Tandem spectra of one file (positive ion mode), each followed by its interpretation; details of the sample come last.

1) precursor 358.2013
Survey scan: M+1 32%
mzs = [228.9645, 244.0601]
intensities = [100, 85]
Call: Ion formula probably C21H28NO4+. This scan alone may not settle the call. It comes off at 4.4 min. Energy setting: 23.

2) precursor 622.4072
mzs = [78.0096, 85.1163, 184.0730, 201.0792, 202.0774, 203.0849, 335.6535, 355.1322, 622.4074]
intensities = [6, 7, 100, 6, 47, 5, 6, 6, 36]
label = ["", "", "C5H15NO4P+", "", "", "C16H11+", "", "", "C31H61NO9P+ (precursor)"]
Call: Likely the lipid PC 23:1;O (C31H60NO9P, [M+H]+). Estimated probability 0.71. It comes off at 4.4 min. Energy setting: 23.

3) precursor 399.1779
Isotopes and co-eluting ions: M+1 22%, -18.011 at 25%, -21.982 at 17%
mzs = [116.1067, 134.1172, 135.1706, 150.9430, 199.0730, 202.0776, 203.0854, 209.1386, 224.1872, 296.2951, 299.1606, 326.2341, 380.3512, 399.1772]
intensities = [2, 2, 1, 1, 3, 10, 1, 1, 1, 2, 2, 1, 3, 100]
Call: Ion formula probably C21H28NaO6+. This scan alone may not settle the call. It comes off at 4.4 min. Energy setting: 23.

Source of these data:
Organism: Homo sapiens
Acquired on: Thermo Orbitrap Exploris 240
This injection: treatment: HCMV infection (TB40/E-GFP); strain: HFF-hTERT fibroblasts; time: 48 hours post infection; material: cultured fibroblast cells; sample source: Primary human fibroblast cells (HFF)
Study: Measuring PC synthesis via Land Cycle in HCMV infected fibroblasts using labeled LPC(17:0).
